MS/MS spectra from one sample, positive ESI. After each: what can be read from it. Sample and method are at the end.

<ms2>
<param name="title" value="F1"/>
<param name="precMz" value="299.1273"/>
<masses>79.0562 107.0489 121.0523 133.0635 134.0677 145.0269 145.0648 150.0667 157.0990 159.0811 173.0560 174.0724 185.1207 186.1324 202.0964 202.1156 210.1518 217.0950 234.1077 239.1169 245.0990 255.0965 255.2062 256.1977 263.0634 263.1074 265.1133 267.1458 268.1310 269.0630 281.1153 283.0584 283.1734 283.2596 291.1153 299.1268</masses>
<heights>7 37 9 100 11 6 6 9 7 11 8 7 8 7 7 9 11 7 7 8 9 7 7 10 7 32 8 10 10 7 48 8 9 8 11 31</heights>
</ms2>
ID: Composition C18H19O4+; not identified further. Retention 269 s.

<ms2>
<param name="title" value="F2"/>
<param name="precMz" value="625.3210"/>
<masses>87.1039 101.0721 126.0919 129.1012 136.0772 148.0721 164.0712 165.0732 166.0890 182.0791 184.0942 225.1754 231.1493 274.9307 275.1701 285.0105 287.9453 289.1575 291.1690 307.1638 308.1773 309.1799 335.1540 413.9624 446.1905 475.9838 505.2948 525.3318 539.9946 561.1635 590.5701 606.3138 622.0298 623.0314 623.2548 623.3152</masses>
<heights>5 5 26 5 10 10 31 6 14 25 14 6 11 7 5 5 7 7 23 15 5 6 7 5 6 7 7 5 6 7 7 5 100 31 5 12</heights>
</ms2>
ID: Ion formula probably C33H45N4O8+. This spectrum alone may not be enough to confirm it. Much of the strong signal is not assigned to this ion. Retention 272 s.

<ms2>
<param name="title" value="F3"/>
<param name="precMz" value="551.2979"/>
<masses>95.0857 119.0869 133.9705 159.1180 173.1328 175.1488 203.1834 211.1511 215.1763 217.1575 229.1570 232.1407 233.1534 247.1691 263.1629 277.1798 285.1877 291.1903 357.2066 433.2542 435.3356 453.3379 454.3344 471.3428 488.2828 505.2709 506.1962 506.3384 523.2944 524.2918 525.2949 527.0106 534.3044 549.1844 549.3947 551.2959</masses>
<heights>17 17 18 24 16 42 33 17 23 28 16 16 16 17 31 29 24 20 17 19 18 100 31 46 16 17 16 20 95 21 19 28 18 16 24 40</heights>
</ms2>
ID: Low-mass fragments fit 173.1328 C13H17+, 95.0857 C7H11+. Retention 271 s.

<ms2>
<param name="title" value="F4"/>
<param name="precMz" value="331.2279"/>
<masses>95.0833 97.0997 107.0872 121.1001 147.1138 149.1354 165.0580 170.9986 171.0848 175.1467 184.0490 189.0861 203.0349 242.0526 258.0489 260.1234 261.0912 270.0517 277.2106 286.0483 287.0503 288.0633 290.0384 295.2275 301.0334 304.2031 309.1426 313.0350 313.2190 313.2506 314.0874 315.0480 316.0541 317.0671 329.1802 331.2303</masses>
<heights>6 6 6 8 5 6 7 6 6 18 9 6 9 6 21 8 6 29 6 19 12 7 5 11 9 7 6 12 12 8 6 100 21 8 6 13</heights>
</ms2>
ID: Ion formula probably C21H31O3+. A better scan would help confirm this. Retention 270 s.

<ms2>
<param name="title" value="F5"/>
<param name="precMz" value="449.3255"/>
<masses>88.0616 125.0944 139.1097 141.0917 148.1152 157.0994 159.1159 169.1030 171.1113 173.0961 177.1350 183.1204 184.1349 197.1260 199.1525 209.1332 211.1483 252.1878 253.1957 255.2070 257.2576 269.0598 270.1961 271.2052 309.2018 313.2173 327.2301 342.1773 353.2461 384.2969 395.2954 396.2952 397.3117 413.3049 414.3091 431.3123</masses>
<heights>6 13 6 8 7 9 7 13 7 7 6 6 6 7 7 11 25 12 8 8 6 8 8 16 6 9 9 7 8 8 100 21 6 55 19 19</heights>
<annotation>"" "" "" "C8H13O2+" "" "" "C12H15+" "" "" "C12H13O+" "" "" "" "" "" "" "C16H19+" "" "" "" "" "" "" "C19H27O+" "" "" "" "" "C24H33O2+ (loss of C3H12O3)" "" "C27H39O2+ (loss of 3 H2O)" "" "" "C27H41O3+ (loss of 2 H2O)" "" ""</annotation>
</ms2>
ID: Ion formula probably C27H45O5+. A better scan would help confirm this. Confidence 0.86. Retention 269 s.

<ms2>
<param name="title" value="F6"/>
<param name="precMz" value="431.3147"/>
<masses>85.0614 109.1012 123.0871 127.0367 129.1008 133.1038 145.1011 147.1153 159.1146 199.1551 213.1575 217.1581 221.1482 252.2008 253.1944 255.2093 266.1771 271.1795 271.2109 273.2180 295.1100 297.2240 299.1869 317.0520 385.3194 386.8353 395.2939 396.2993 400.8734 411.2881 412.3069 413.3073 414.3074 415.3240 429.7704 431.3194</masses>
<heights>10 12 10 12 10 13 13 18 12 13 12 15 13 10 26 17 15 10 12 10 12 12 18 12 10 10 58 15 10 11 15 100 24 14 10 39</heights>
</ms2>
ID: Neutral losses: 2 H2O to 395.2939. Low-mass fragments fit 145.1011 C11H13+, 109.1012 C8H13+. Retention 268 s.

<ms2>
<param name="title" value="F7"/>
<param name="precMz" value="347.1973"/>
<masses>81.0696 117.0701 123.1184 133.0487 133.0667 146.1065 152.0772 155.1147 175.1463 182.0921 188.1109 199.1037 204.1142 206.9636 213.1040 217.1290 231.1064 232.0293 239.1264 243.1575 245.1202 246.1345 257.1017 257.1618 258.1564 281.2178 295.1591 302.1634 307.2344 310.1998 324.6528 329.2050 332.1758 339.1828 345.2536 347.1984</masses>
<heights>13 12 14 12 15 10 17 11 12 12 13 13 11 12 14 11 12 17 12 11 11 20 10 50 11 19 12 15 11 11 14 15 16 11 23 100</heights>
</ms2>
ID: Low-mass fragments fit 117.0701 C9H9+, 81.0696 C6H9+. Retention 270 s.

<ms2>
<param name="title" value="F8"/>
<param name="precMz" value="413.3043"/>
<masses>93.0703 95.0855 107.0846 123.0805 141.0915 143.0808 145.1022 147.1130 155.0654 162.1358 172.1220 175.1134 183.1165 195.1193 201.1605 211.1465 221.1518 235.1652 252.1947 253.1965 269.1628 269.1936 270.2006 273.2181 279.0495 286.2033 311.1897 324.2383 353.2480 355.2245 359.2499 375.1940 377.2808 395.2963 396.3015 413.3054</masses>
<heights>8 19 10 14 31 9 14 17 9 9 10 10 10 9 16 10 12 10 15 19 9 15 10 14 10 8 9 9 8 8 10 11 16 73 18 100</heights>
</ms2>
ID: Likely formula C27H40O3 ([M+H]+, ion C27H41O3+). Retention 270 s.

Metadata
Organism: Mus musculus
MS platform: maXis
Title: CalTech murine model autism study
Tags: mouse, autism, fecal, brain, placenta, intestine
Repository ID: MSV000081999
